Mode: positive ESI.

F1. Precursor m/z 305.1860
95.084 45
124.075 54 C7H10NO+
138.091 168 C8H12NO+
166.085 206
167.089 50
168.099 91
180.102 999 C10H14NO2+
181.106 93
245.166 181
305.185 809 C17H25N2O3+ precursor
Ion C17H25N2O3+, likely [M+H]+ of C17H24N2O3; structure open. This scan alone may not settle the call. Retention 3.1 min.

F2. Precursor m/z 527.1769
153.055 80 C8H9O3+
181.050 999 C9H9O4+
182.054 110
185.081 250 C9H13O4+
199.060 92 C9H11O5+
325.093 53
343.102 117 C15H19O9+
[M+H]+ of C24H30O13; a weak lead is COc1cc(C(=O)OCC2OC(Oc3cc(OC)c(OC)c(OC)c3)C(O)C(O)C2O)cc(OC)c1O or something close to it. Class: Tannins. Retention 3.1 min.
Possible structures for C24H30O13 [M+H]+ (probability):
COc1cc(C(=O)OCC2OC(Oc3cc(OC)c(OC)c(OC)c3)C(O)C(O)C2O)cc(OC)c1O: 12%
COc1cc(OC)c(OC2OC(COC(=O)c3cc(OC)c(O)c(OC)c3)C(O)C(O)C2O)c(OC)c1 (in silico): 4%
something else: 84%

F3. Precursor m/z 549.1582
181.049 80 C9H9O4+
233.080 188 C13H13O4+
337.105 999 C18H18NaO5+
338.109 205
549.157 701 C24H30NaO13+ precursor
[M+Na]+ of C24H30O13; a weak lead is COc1cc(C(=O)OCC2OC(Oc3cc(OC)c(OC)c(OC)c3)C(O)C(O)C2O)cc(OC)c1O or something close to it. Class: Tannins. Another ion of the same compound would help confirm this. Retention 3.1 min.

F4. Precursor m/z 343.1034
105.033 257 C7H5O+
149.060 138 C9H9O2+
155.069 58
163.075 999 C10H11O2+
164.075 61
181.049 932 C9H9O4+
182.053 60
199.064 64
231.069 47
238.061 73
283.034 73
283.093 60
301.102 58
325.094 198
Ion formula probably C15H19O9+. This scan alone may not settle the call. Retention 3.1 min.

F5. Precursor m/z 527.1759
153.055 80 C8H9O3+
181.049 999 C9H9O4+
182.052 111
185.081 252 C9H13O4+
199.059 88 C9H11O5+
325.091 60 C15H17O8+
343.103 131 C15H19O9+
[M+H]+ of C24H30O13; a weak lead is COc1cc(C(=O)OCC2OC(Oc3cc(OC)c(OC)c(OC)c3)C(O)C(O)C2O)cc(OC)c1O or something close to it. Class: Tannins. Retention 3.1 min.
Possible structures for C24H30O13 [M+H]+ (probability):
COc1cc(C(=O)OCC2OC(Oc3cc(OC)c(OC)c(OC)c3)C(O)C(O)C2O)cc(OC)c1O: 12%
COc1cc(OC)c(OC2OC(COC(=O)c3cc(OC)c(O)c(OC)c3)C(O)C(O)C2O)c(OC)c1 (in silico): 4%
something else: 84%

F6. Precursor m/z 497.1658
125.061 44
151.039 999 C8H7O3+
152.040 95
153.055 89 C8H9O3+
169.048 172
185.082 330
289.140 48
295.077 78
303.032 47
313.094 194
[M+H]+ of C23H28O12; a weak lead is COc1cc(C(=O)OCC2OC(Oc3cc(OC)c(OC)c(OC)c3)C(O)C(O)C2O)ccc1O or something close to it. This scan alone may not settle the call. Retention 3.2 min.
Possible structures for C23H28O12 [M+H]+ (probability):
COc1cc(C(=O)OCC2OC(Oc3cc(OC)c(OC)c(OC)c3)C(O)C(O)C2O)ccc1O: 32%
something else: 68%

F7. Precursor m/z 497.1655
125.059 151 C7H9O2+
151.039 999 C8H7O3+
169.053 219
185.084 164
229.074 85
267.058 138
289.104 188
301.095 166
303.109 91
313.092 211 C14H17O8+
318.083 90
494.169 111
495.202 154
495.242 111
[M+H]+ of C23H28O12; a weak lead is COc1cc(C(=O)OCC2OC(Oc3cc(OC)c(OC)c(OC)c3)C(O)C(O)C2O)ccc1O or something close to it. This scan alone may not settle the call. Retention 3.2 min.
Possible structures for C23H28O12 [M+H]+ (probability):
COc1cc(C(=O)OCC2OC(Oc3cc(OC)c(OC)c(OC)c3)C(O)C(O)C2O)ccc1O: 32%
something else: 68%

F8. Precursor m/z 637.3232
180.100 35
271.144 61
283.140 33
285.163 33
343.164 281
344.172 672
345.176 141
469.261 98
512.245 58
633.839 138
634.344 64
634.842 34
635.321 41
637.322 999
Candidate ion formulas, none certain: C34H45N4O8+ (score 0.11, explains 76%). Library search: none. Retention 3.2 min.

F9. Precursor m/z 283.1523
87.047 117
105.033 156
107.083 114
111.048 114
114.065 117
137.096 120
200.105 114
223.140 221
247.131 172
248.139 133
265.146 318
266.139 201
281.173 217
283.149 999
Mass differences fit 2 H2O to 247.131. By mass alone: 137.096 C9H13O+, 114.065 C4H8N3O+. No confident formula. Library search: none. Retention 3.2 min.

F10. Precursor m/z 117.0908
75.044 56 C3H7O2+
81.068 12
83.047 12
87.043 65 C4H7O2+
89.060 229 C4H9O2+
97.058 9
107.072 25
108.075 12
117.091 999 C6H13O2+ precursor
Ion C6H13O2+, likely [M+H]+ of C6H12O2; structure open. This scan alone may not settle the call. Retention 3.3 min.
Possible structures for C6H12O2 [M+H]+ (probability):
Butyl acetate, CCCCOC(C)=O: 32%
ethyl butanoate, CCCC(=O)OCC: 4%
something else: 64%

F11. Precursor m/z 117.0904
75.042 49
81.069 23 C6H9+
83.051 50
87.045 59
89.059 337 C4H9O2+
90.951 35
97.969 18
98.064 44
117.090 999 C6H13O2+ precursor
Ion C6H13O2+, likely [M+H]+ of C6H12O2; structure open. This scan alone may not settle the call. Retention 3.3 min.
Possible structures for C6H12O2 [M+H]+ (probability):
Butyl acetate, CCCCOC(C)=O: 34%
ethyl butanoate, CCCC(=O)OCC: 17%
Ethyl isobutyrate, CCOC(=O)C(C)C: 9%
something else: 40%

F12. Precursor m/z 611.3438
180.099 114
285.161 102
289.156 106 C19H19N3+•
293.178 83
301.158 140 C22H21O+
337.108 112 C20H17O5+
344.177 287 C24H24O2+•
345.177 139 C14H25N4O6+
417.154 90
468.247 999 C26H34N3O5+
469.250 240
593.335 639 C33H45N4O6+
594.343 120
611.344 866 C33H47N4O7+ precursor
Ion formula probably C33H47N4O7+. Retention 3.4 min.
Possible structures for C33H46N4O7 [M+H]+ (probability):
CCC1C(C=C2NC(Cc3[nH]c(CC4NC(=O)C(C(C)O)=C4C)c(C)c3CCC(=O)O)=C(CCC(=O)O)C2C)NC(=O)C1C: 20%
something else: 80%

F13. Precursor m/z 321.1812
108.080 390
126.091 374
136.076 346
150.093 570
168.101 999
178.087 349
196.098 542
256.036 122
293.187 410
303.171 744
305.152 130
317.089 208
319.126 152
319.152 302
Ion formula C17H25N2O4+; adduct and structure open. This scan alone may not settle the call. Retention 3.4 min.

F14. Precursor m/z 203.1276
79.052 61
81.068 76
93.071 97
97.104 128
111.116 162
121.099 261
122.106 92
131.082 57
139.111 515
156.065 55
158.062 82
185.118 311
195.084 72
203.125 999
Mass differences fit H2O to 185.118, CH2O2 + H2O to 139.111. By mass alone: 111.116 C8H15+. No confident formula. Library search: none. Retention 3.4 min.

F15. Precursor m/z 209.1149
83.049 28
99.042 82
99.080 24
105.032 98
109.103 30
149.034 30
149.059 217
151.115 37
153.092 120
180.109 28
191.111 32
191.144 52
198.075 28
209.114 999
Ion formula probably C10H18NaO3+. This scan alone may not settle the call. Retention 3.4 min.

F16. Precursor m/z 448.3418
128.071 48 C6H10NO2+
430.332 999 C27H44NO3+
431.336 367
448.344 425 C27H46NO4+ precursor
Ion formula C27H46NO4+; adduct and structure open. This scan alone may not settle the call. Retention 3.4 min.

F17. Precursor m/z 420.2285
105.035 57
152.990 55
195.108 57
220.095 46
234.118 40
236.131 97
249.139 42 C17H17N2+
251.167 54
295.143 999 C18H19N2O2+
296.155 68
334.091 49
354.124 44
418.182 70
420.226 630 C25H30N3O3+ precursor
Ion C25H30N3O3+, likely [M+H]+ of C25H29N3O3; structure open. Retention 3.4 min.

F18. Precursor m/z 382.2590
79.049 50
107.084 51
179.132 90
226.124 50
261.097 50
262.223 68
275.199 55 C18H27O2+
290.209 547
291.222 88
308.218 125
363.161 69
364.251 67
380.253 56
382.259 999 C21H36NO5+ precursor
Ion formula probably C21H36NO5+. Retention 3.4 min.

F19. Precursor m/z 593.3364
107.049 78 C7H7O+
133.088 116
166.090 168
177.112 120
337.107 92 C20H17O5+
343.170 95 C24H23O2+
344.172 122 C19H24N2O4+•
345.179 662 C19H25N2O4+
346.183 135
468.252 238 C31H34NO3+
470.271 271
471.260 109 C25H35N4O5+
591.320 129
593.333 999 C33H45N4O6+ precursor
Ion C33H45N4O6+, likely [M+H]+ of C33H44N4O6; structure open. Class: Tetrapyrroles and derivatives. This scan alone may not settle the call. Retention 3.4 min.
Possible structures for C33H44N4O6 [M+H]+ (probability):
CCC1=C(C)C(=O)NC1CC1=NC(=Cc2[nH]c(CC3NC(=O)C(CC)C3C)c(C)c2CCC(=O)O)C(CCC(=O)O)=C1C (in silico): 10%
CCC=C(C)C(Cc1[nH]c(C=C2N=C(CC3NC(=O)C(C)=C3CC)C(C)=C2CCC(=O)O)c(CCC(=O)O)c1C)NC=O: 3%
something else: 87%

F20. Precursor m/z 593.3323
225.137 62 C12H19NO3+•
283.166 40
285.159 143 C17H21N2O2+
286.165 40 C14H24NO5+
307.168 95 C21H23O2+
337.102 46
343.165 316 C19H23N2O4+
344.174 491 C22H22N3O+
345.179 145
468.251 126 C31H34NO3+
469.257 138 C28H37O6+
470.262 78
591.321 69
593.335 999 C33H45N4O6+ precursor
Ion C33H45N4O6+, likely [M+H]+ of C33H44N4O6; structure open. Class: Tetrapyrroles and derivatives. Retention 3.5 min.
Possible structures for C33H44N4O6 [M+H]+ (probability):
CCC1=C(C)C(=O)NC1CC1=NC(=Cc2[nH]c(CC3NC(=O)C(CC)C3C)c(C)c2CCC(=O)O)C(CCC(=O)O)=C1C (in silico): 12%
CCC=C(C)C(Cc1[nH]c(C=C2N=C(CC3NC(=O)C(C)=C3CC)C(C)=C2CCC(=O)O)c(CCC(=O)O)c1C)NC=O: 4%
something else: 84%

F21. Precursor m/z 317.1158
105.033 137 C7H5O+
149.059 999 C9H9O2+
150.062 132
Ion C15H22ClO5+, likely [M+H]+ of C15H21ClO5; structure open. This scan alone may not settle the call. Retention 3.5 min.
Possible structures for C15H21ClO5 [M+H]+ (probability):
2-[2-[2-(2-chloroethoxy)ethoxy]ethoxy]ethyl benzoate, O=C(OCCOCCOCCOCCCl)c1ccccc1 (in silico): 10%
something else: 90%

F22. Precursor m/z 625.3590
211.122 104 C14H15N2+
285.162 124
301.154 189 C17H21N2O3+
343.163 253 C19H23N2O4+
344.172 525 C19H24N2O4+•
345.175 105
468.250 987
469.256 302
593.333 999 C33H45N4O6+
594.337 525 C33H46N4O6+•
595.342 109
622.027 149
623.295 118
625.361 998 C34H49N4O7+ precursor
Ion C34H49N4O7+, likely [M+H]+ of C34H48N4O7; structure open. Retention 3.5 min.

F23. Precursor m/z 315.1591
105.033 60 C7H5O+
107.049 904 C7H7O+
108.054 53
133.065 792 C9H9O+
149.060 999 C9H9O2+
150.063 100
177.092 112
191.107 80 C12H15O2+
297.146 80
Likely Platyphyllonol, O=C(CCc1ccc(O)cc1)CC(O)CCc1ccc(O)cc1 or a close isomer (C19H22O4, [M+H]+). Class: Diarylheptanoids. Retention 3.5 min.
Possible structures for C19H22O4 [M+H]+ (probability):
Platyphyllonol, O=C(CCc1ccc(O)cc1)CC(O)CCc1ccc(O)cc1: 36%
something else: 64%

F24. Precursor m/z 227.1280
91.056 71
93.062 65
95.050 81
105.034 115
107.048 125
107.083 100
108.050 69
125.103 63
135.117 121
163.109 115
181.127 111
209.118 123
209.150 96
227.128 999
Ion formula C12H19O4+; adduct and structure open. Retention 3.5 min.

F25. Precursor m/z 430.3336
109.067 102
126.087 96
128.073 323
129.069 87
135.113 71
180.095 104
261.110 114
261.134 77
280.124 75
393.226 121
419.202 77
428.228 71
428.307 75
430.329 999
Ion formula probably C27H44NO3+. This scan alone may not settle the call. Retention 3.6 min.

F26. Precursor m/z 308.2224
122.060 18 C7H8NO+
136.074 29
137.083 11
179.130 49 C11H17NO+•
180.136 11
192.138 24 C12H18NO+
206.155 11
262.217 43 C17H28NO+
290.211 236 C18H28NO2+
291.210 25
308.222 999 C18H30NO3+ precursor
Ion C18H30NO3+, likely [M+H]+ of C18H29NO3; structure open. This scan alone may not settle the call. Retention 3.6 min.
Possible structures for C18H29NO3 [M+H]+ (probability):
O=C(O)CC1(CN2CC3(CCCCC3)CC2=O)CCCCC1: 34%
something else: 66%

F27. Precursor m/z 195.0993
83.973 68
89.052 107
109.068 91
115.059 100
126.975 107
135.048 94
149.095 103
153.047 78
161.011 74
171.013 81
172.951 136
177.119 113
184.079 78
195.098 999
Ion formula probably C9H16NaO3+. This scan alone may not settle the call. Retention 3.6 min.

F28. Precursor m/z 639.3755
231.112 69 C13H15N2O2+
285.161 155
289.155 119 C16H21N2O3+
301.154 126 C17H21N2O3+
343.169 185 C24H23O2+
344.174 579 C22H22N3O+
345.175 93
468.250 892
469.255 206
470.254 68
593.331 999 C33H45N4O6+
594.335 408
595.332 92
639.372 925 C35H51N4O7+ precursor
Ion C35H51N4O7+, likely [M+H]+ of C35H50N4O7; structure open. Retention 3.6 min.

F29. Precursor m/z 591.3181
166.087 101 C9H12NO2+
255.186 214 C17H23N2+
285.159 120 C17H21N2O2+
299.175 999 C18H23N2O2+
300.182 545 C18H24N2O2+•
301.185 145
345.178 336
365.133 198
423.251 240
424.249 100 C26H34NO4+
468.253 89 C31H34NO3+
470.267 411 C31H36NO3+
589.309 104
591.315 987 C33H43N4O6+ precursor
Ion formula probably C33H43N4O6+. Class: Tetrapyrroles and derivatives. Retention 3.7 min.

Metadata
Species: Homo sapiens
MS platform: maXis
Preparation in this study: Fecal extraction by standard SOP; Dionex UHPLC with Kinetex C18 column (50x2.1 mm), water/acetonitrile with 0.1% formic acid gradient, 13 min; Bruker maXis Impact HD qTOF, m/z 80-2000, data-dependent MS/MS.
Sample: material: feces
Title: Danone fermentation study
Keywords: fecal, fermentation, fermented foods
MassIVE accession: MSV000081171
